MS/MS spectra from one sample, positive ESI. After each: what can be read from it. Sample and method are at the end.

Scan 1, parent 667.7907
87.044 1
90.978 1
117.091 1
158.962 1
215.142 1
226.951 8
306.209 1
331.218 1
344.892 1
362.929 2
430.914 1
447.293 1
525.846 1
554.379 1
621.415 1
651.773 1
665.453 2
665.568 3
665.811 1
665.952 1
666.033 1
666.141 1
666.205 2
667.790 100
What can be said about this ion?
Reads as inorganic or metal-containing ion. A better scan would help confirm this. tR 10.0 min.

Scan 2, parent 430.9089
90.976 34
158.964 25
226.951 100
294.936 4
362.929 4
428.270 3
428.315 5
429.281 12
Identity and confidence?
Reads as inorganic or metal-containing ion. tR 9.9 min.

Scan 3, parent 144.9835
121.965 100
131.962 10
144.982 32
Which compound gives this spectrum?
Reads as inorganic or metal-containing ion. tR 9.8 min.

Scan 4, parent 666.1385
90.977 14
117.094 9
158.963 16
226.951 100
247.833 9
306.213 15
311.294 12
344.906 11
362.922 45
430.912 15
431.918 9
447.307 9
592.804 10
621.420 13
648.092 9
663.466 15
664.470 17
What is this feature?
Reads as inorganic or metal-containing ion. A better scan would help confirm this. tR 9.9 min.

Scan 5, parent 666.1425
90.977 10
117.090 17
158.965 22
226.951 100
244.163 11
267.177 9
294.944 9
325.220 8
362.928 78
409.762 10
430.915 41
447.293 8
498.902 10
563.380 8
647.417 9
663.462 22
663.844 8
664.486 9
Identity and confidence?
Reads as inorganic or metal-containing ion. tR 9.9 min.

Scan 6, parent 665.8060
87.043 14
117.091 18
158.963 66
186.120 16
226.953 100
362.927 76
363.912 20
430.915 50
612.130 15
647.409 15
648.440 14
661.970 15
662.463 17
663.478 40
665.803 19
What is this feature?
Reads as inorganic or metal-containing ion. tR 9.9 min.

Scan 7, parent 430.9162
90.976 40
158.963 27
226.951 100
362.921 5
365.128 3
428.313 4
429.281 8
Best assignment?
Reads as inorganic or metal-containing ion. tR 9.8 min.

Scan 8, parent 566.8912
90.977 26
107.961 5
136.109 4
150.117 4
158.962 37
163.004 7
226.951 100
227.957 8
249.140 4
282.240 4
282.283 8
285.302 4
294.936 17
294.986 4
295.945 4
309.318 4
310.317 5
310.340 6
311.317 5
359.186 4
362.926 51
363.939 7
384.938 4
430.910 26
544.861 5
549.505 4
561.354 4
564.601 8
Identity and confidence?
Reads as inorganic or metal-containing ion. tR 9.9 min.

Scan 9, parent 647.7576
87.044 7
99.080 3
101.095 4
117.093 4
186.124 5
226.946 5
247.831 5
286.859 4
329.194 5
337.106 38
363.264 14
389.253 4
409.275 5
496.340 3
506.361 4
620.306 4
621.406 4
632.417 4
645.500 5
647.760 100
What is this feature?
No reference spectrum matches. Formula: undetermined. Low-mass fragments fit 99.080 C6H11O+, 87.044 C4H7O2+. tR 9.8 min.

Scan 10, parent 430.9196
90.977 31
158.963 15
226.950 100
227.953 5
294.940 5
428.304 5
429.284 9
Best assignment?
Reads as inorganic or metal-containing ion. tR 9.8 min.

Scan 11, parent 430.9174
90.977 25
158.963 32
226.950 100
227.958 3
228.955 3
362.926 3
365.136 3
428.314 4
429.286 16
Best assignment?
Reads as inorganic or metal-containing ion. tR 10.0 min.

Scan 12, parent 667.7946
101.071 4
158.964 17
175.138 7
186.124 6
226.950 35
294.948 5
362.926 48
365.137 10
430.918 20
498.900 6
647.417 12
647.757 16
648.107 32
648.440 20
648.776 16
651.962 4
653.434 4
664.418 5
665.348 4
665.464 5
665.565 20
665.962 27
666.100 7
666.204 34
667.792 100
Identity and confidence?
Reads as inorganic or metal-containing ion. tR 9.9 min.

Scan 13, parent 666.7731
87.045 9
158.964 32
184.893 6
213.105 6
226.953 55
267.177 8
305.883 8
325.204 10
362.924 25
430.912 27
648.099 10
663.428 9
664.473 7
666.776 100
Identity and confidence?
Reads as inorganic or metal-containing ion. tR 10.0 min.

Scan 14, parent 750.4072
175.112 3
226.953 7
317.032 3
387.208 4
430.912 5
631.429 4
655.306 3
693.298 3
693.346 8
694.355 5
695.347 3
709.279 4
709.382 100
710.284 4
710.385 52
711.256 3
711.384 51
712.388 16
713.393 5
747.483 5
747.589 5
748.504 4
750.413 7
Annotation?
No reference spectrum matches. Ranked ion formulas (unconfirmed): C39H60NO13+ (score 0.29, explains 67%). tR 9.8 min.

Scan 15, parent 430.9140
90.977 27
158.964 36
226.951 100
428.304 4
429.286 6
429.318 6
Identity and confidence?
Reads as inorganic or metal-containing ion. tR 10.0 min.

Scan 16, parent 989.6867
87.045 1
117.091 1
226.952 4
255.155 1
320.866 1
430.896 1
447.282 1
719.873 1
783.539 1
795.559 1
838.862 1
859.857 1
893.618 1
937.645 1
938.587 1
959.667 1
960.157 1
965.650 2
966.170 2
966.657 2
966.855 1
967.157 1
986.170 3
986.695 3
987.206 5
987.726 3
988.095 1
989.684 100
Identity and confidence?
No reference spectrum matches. Formula: undetermined. Low-mass fragments fit 117.091 C6H13O2+, 87.045 C4H7O2+. tR 10.0 min.

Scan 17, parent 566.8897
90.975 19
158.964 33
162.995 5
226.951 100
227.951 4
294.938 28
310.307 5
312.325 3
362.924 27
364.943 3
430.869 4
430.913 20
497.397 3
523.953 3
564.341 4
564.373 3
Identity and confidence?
Reads as inorganic or metal-containing ion. tR 10.1 min.

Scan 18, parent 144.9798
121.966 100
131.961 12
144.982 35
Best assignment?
Reads as inorganic or metal-containing ion. tR 10.1 min.

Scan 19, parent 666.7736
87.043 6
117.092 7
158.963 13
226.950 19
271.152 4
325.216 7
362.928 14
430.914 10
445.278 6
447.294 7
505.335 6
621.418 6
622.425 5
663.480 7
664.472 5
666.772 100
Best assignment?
Reads as inorganic or metal-containing ion. A better scan would help confirm this. tR 10.0 min.

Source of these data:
Organism or sample type: Homo sapiens
Acquired on: maXis
This injection: material: feces
Title: Danone fermentation study
